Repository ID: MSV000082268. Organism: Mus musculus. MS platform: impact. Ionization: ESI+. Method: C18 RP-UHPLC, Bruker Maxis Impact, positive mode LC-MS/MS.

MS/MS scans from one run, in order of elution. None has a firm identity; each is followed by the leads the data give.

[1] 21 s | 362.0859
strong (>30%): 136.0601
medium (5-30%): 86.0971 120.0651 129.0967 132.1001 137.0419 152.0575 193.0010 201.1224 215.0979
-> C11H17N5O7P+; most likely C11H16N5O7P as [M+H]+. No structure assigned. (p = 0.76).
Peaks: 201.1224: C9H17N2O3+; 132.1001: C6H14NO2+; 120.0651: C4H10NO3+
Candidates for C11H16N5O7P [M+H]+, with the chance of each: COP(=O)(O)OCC1OC(n2cnc3c(N)ncnc32)C(O)C1O (0.30); 2'-O-methyladenosine 5'-monophosphate, COC1C(O)C(COP(=O)(O)O)OC1n1cnc2c(N)ncnc21 (0.05); not listed (0.65)

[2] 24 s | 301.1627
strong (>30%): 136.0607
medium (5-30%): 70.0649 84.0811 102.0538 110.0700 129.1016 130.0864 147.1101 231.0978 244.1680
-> Small ions: 129.1016 C6H13N2O+, 110.0700 C5H8N3+, 102.0538 C4H8NO2+, 84.0811 C5H10N+, 70.0649 C4H8N+. No confident formula. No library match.

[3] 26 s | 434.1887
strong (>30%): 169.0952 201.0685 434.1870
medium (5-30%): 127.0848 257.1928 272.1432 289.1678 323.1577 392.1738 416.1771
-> C17H32N5O4S2+; most likely C17H31N5O4S2 as [M+H]+. No structure assigned. (p = 0.80).
Peaks: 434.1870: C17H32N5O4S2+ (precursor); 416.1771: C17H30N5O3S2+ (loss of H2O); 392.1738: C15H30N5O3S2+ (loss of C2H2O); 289.1678: C12H25N4O2S+; 169.0952: C8H13N2O2+; 127.0848: C6H11N2O+

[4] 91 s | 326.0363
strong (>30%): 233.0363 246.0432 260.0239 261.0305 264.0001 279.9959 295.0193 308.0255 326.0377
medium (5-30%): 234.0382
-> Ion formula C11H12N5O3S2+; adduct and structure open. (p = 0.95).
Peaks: 326.0377: C11H12N5O3S2+ (precursor); 308.0255: C11H10N5O2S2+ (loss of H2O); 261.0305: C10H7N5O2S+•; 260.0239: C7H10N5O2S2+ (loss of C4H2O); 246.0432: C10H8N5OS+ (loss of CH4O2S)

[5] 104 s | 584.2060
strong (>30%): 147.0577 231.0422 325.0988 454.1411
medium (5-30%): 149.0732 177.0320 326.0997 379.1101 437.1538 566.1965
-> Ion formula probably C21H38N5O10S2+. (p = 0.52).
Peaks: 437.1538: C17H29N2O9S+; 149.0732: C5H13N2OS+; 147.0577: C5H11N2OS+

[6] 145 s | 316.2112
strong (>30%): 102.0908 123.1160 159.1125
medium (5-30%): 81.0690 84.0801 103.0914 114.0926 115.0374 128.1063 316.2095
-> C16H30NO5+; most likely C16H29NO5 as [M+H]+. No structure assigned. Likely class: Fatty Acyls. (p = 0.88).
Peaks: 316.2095: C16H30NO5+ (precursor); 128.1063: C7H14NO+; 123.1160: C9H15+; 115.0374: C5H7O3+; 102.0908: C5H12NO+; 84.0801: C5H10N+; 81.0690: C6H9+
Candidates for C16H29NO5 [M+H]+, with the chance of each: COC(=O)CCC(=O)OCCN1C(C)(C)CC(O)CC1(C)C (0.11); CC1(C)CC(OC(=O)CCCC(=O)O)CC(C)(C)N1CCO (in silico) (0.03); COC(=O)CCC(=O)OC1CC(C)(C)N(CCO)C(C)(C)C1 (in silico) (0.03); not listed (0.83)

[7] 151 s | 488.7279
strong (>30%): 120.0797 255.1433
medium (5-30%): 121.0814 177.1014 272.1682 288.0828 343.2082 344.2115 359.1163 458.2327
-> Small ions: 120.0797 C8H10N+. No confident formula. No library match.

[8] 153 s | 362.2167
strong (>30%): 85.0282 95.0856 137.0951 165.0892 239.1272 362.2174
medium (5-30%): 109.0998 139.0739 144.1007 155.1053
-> Small ions: 109.0998 C8H13+, 95.0856 C7H11+, 85.0282 C4H5O2+. Tentative formulas, best first: C17H32NO7+, score 0.48. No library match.

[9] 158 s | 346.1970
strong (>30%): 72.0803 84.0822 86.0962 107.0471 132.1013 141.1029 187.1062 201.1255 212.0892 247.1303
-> C15H28N3O6+; most likely C15H27N3O6 as [M+H]+. No structure assigned. (p = 0.95).
Peaks: 247.1303: C13H17N3O2+•; 212.0892: C10H14NO4+; 201.1255: C14H17O+; 187.1062: C8H15N2O3+; 132.1013: C6H14NO2+; 107.0471: C5H5N3+•; 86.0962: C5H12N+; 72.0803: C4H10N+
Candidates for C15H27N3O6 [M+H]+, with the chance of each: Val-Asp-Leu, CC(C)CC(NC(=O)C(CC(=O)O)NC(=O)C(N)C(C)C)C(=O)O (0.11); not listed (0.89)

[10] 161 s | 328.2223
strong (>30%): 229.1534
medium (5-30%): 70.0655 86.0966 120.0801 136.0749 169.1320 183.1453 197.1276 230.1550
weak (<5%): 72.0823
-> Tentatively Diprotin B, CC(C)CC(NC(=O)C1CCCN1C(=O)C(N)C(C)C)C(=O)O or a related isomer (C16H29N3O4, [M+H]+). Likely class: Carboxylic acids and derivatives. (p = 0.52).
Peaks: 229.1534: C11H21N2O3+ (loss of C5H9NO); 197.1276: C10H17N2O2+; 169.1320: C9H17N2O+; 136.0749: C8H10NO+; 120.0801: C8H10N+; 86.0966: C5H12N+; 70.0655: C4H8N+
Candidates for C16H29N3O4 [M+H]+, with the chance of each: Diprotin B, CC(C)CC(NC(=O)C1CCCN1C(=O)C(N)C(C)C)C(=O)O (0.30); CCC(C)C(NC(=O)C1CCCN1C(=O)C(N)C(C)C)C(=O)O (0.11); not listed (0.59)

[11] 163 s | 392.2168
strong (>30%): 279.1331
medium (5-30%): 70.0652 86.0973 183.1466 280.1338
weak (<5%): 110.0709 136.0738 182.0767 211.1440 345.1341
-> Tentatively Ile-Pro-Tyr, CCC(C)C(N)C(=O)N1CCCC1C(=O)NC(Cc1ccc(O)cc1)C(=O)O or a related isomer (C20H29N3O5, [M+H]+). (p = 0.52).
Peaks: 279.1331: C14H19N2O4+; 70.0652: C4H8N+
Candidates for C20H29N3O5 [M+H]+, with the chance of each: Ile-Pro-Tyr, CCC(C)C(N)C(=O)N1CCCC1C(=O)NC(Cc1ccc(O)cc1)C(=O)O (0.18); Leu-Pro-Tyr, CC(C)CC(N)C(=O)N1CCCC1C(=O)NC(Cc1ccc(O)cc1)C(=O)O (0.18); not listed (0.64)

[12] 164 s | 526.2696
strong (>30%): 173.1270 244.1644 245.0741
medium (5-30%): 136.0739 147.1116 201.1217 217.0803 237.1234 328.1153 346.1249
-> Small ions: 147.1116 C6H15N2O2+. No confident formula. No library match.

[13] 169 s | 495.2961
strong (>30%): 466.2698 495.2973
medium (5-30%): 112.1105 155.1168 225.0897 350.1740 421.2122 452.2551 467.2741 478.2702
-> Small ions: 112.1105 C7H14N+. Tentative formulas, best first: C25H43N4O4S+, score 0.19; C27H44ClN2O4+, score 0.09; C31H40N2NaO2+, score 0.08. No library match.

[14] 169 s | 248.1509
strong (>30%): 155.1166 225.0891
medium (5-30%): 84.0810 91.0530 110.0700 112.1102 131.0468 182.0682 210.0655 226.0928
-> Small ions: 110.0700 C5H8N3+, 84.0810 C5H10N+. No confident formula. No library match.

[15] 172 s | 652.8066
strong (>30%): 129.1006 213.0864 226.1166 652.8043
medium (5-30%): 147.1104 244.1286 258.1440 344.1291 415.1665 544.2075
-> No confident formula. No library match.

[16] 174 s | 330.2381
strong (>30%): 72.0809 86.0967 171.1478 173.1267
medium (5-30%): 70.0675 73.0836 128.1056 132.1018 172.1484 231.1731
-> C16H32N3O4+; most likely C16H31N3O4 as [M+H]+. No structure assigned. A better scan would help confirm this. (p = 0.86).
Peaks: 173.1267: C8H17N2O2+; 171.1478: C9H19N2O+; 132.1018: C6H14NO2+; 128.1056: C7H14NO+; 86.0967: C5H12N+; 72.0809: C4H10N+

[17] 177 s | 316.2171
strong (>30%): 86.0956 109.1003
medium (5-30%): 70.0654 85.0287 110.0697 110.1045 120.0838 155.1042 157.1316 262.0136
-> Small ions: 110.0697 C5H8N3+, 109.1003 C8H13+, 86.0956 C5H12N+, 85.0287 C4H5O2+, 70.0654 C4H8N+. No confident formula. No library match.

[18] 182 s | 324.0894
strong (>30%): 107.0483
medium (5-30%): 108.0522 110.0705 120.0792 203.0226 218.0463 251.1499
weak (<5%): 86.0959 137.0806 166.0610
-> Ion formula probably C15H18NO5S+. (p = 0.77).
Peaks: 218.0463: C8H12NO4S+; 203.0226: C7H9NO4S+•; 137.0806: C5H13O4+; 120.0792: C8H10N+; 107.0483: C7H7O+; 86.0959: C5H12N+

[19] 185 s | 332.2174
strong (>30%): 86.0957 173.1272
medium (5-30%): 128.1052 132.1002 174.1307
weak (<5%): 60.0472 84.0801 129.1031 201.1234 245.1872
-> Tentatively Ser-Ile-Leu, CCC(C)C(NC(=O)C(N)CO)C(=O)NC(CC(C)C)C(=O)O or a related isomer (C15H29N3O5, [M+H]+). Likely class: Carboxylic acids and derivatives. (p = 0.51).
Peaks: 173.1272: C8H17N2O2+; 132.1002: C6H14NO2+; 128.1052: C7H14NO+; 86.0957: C5H12N+
Candidates for C15H29N3O5 [M+H]+, with the chance of each: Ser-Ile-Ile, CCC(C)C(NC(=O)C(NC(=O)C(N)CO)C(C)CC)C(=O)O (0.16); Ser-Ile-Leu, CCC(C)C(NC(=O)C(N)CO)C(=O)NC(CC(C)C)C(=O)O (0.10); Ser-Leu-Leu, CC(C)CC(NC(=O)C(CC(C)C)NC(=O)C(N)CO)C(=O)O (0.04); Ser-Leu-Ile, CCC(C)C(NC(=O)C(CC(C)C)NC(=O)C(N)CO)C(=O)O (0.04); not listed (0.66)

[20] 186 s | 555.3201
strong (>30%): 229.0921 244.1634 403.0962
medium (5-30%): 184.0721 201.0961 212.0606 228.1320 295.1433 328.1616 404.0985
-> No confident formula. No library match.

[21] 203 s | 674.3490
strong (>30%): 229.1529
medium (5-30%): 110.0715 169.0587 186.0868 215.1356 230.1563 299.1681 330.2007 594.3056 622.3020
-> Ion formula probably C32H48N7O9+. Another ion of the same compound would help confirm this. (p = 0.56).
Peaks: 594.3056: C28H44N5O9+ (loss of C4H4N2); 229.1529: C11H21N2O3+; 186.0868: C7H12N3O3+; 169.0587: C7H9N2O3+

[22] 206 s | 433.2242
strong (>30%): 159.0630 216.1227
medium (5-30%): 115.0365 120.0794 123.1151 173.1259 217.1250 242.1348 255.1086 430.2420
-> Small ions: 123.1151 C9H15+, 120.0794 C8H10N+. No confident formula. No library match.

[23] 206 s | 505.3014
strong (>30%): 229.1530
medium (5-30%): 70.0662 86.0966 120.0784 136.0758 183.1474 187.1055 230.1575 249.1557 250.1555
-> Tentatively CCC(C)C(NC(=O)C1CCCN1C(=O)C(NC(=O)C(N)Cc1ccc(O)cc1)C(C)CC)C(=O)O or a related isomer (C26H40N4O6, [M+H]+). (p = 0.53).
Peaks: 229.1530: C11H21N2O3+; 187.1055: C8H15N2O3+; 183.1474: C10H19N2O+; 86.0966: C5H12N+

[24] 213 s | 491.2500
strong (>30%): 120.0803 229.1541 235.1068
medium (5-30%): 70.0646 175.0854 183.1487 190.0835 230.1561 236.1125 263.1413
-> C24H35N4O7+; most likely C24H34N4O7 as [M+H]+. No structure assigned. (p = 0.88).
Peaks: 263.1413: C19H19O+; 235.1068: C12H15N2O3+; 229.1541: C11H21N2O3+; 183.1487: C10H19N2O+; 175.0854: C10H11N2O+; 120.0803: C8H10N+; 70.0646: C4H8N+
Candidates for C24H34N4O7 [M+H]+, with the chance of each: CCC(C)C(NC(=O)C1CCCN1C(=O)C(Cc1ccccc1)NC(=O)C(N)CC(=O)O)C(=O)O (in silico) (0.15); CC(C)CC(NC(=O)C1CCCN1C(=O)C(Cc1ccccc1)NC(=O)C(N)CC(=O)O)C(=O)O (in silico) (0.06); not listed (0.79)

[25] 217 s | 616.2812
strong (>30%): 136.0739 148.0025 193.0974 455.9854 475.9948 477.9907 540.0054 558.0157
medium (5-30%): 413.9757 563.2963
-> No confident formula. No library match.

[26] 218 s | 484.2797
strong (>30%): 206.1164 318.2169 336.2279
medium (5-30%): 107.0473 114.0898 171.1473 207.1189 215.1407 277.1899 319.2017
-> [M+H]+ of C27H37N3O5; best candidate, uncertain: CC(=O)NCCCCN(CCCNC(=O)CCc1ccc(O)cc1)C(=O)CCc1ccc(O)cc1. (p = 0.65).
Peaks: 336.2279: C23H30NO+; 277.1899: C16H25N2O2+; 215.1407: C15H19O+; 206.1164: C12H16NO2+; 171.1473: C9H19N2O+; 114.0898: C6H12NO+
Candidates for C27H37N3O5 [M+H]+, with the chance of each: CC(=O)NCCCCN(CCCNC(=O)CCc1ccc(O)cc1)C(=O)CCc1ccc(O)cc1 (0.65); not listed (0.35)

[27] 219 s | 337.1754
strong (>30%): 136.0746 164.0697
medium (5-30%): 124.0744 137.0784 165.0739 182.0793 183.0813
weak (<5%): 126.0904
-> Ion formula probably C17H25N2O5+. (p = 0.54).
Peaks: 182.0793: C9H12NO3+; 164.0697: C9H10NO2+; 136.0746: C8H10NO+; 124.0744: C7H10NO+

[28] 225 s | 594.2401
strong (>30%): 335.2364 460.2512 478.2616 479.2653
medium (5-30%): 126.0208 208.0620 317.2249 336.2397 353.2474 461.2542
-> C26H44NO10S2+; most likely C26H43NO10S2 as [M+H]+. No structure assigned. Likely class: Steroids and steroid derivatives. (p = 0.86).
Peaks: 353.2474: C21H37O2S+; 317.2249: C24H29+; 208.0620: C7H14NO4S+; 126.0208: C2H8NO3S+
Candidates for C26H43NO10S2 [M+H]+, with the chance of each: CC(CCC(=O)NCCS(=O)(=O)O)C1CCC2C3C(=O)CC4CC(OS(=O)(=O)O)CCC4(C)C3CC(O)C12C (in silico) (0.04); CC(CCC(=O)NCCS(=O)(=O)O)C1CCC2C3C(OS(=O)(=O)O)CC4CC(=O)CCC4(C)C3CC(O)C12C (in silico) (0.03); CC(CCC(=O)NCCS(=O)(=O)O)C1CCC2C3C(O)CC4CC(=O)CCC4(C)C3CC(OS(=O)(=O)O)C12C (in silico) (0.03); not listed (0.90)

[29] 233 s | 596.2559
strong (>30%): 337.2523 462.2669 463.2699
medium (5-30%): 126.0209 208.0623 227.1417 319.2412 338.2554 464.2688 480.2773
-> Tentatively 3-Sulfocholyltaurine, CC(CCC(=O)NCCS(=O)(=O)O)C1CCC2C3C(O)CC4CC(OS(=O)(=O)O)CCC4(C)C3CC(O)C12C or a related isomer (C26H45NO10S2, [M+H]+). Likely class: Steroids and steroid derivatives. (p = 0.53).
Peaks: 337.2523: C21H37OS+; 227.1417: C16H19O+; 208.0623: C7H14NO4S+; 126.0209: C2H8NO3S+
Candidates for C26H45NO10S2 [M+H]+, with the chance of each: 3-Sulfocholyltaurine, CC(CCC(=O)NCCS(=O)(=O)O)C1CCC2C3C(O)CC4CC(OS(=O)(=O)O)CCC4(C)C3CC(O)C12C (0.40); CC(CCC(=O)NCCS(=O)(=O)O)C1CCC2C3C(OS(=O)(=O)O)CC4CC(O)CCC4(C)C3CC(O)C12C (0.13); CC(CCC(=O)NCCS(=O)(=O)O)C1CCC2C3C(OS(=O)(=O)O)C(O)C4CC(O)CCC4(C)C3CCC12C (0.06); not listed (0.41)

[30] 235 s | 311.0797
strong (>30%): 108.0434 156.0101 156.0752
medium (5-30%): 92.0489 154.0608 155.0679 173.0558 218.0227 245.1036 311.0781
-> [M+H]+ of C12H14N4O4S, probably Sulfadimethoxine, COc1cc(NS(=O)(=O)c2ccc(N)cc2)nc(OC)n1. Likely class: Benzene and substituted derivatives. (p = 0.79).
Peaks: 311.0781: C12H15N4O4S+ (precursor); 218.0227: C6H8N3O4S+ (piece *S(=O)(=O)Nc1cc(OC)nc(OC)n1); 156.0752: C6H10N3O2+ (piece *Nc1cc(OC)nc(OC)n1); 156.0101: C6H6NO2S+ (piece *S(=O)(=O)c1ccc(N)cc1); 154.0608: C6H8N3O2+ (piece *Nc1cc(OC)nc(OC)n1); 108.0434: C6H6NO+; 92.0489: C6H6N+ (piece *c1ccc(N)cc1)
Candidates for C12H14N4O4S [M+H]+, with the chance of each: Sulfadimethoxine, COc1cc(NS(=O)(=O)c2ccc(N)cc2)nc(OC)n1 (0.79); sulphamoprine, COc1cc(OC)nc(NS(=O)(=O)c2ccc(N)cc2)n1 (0.09); Sulfadoxine, COc1ncnc(NS(=O)(=O)c2ccc(N)cc2)c1OC (0.05); not listed (0.07)
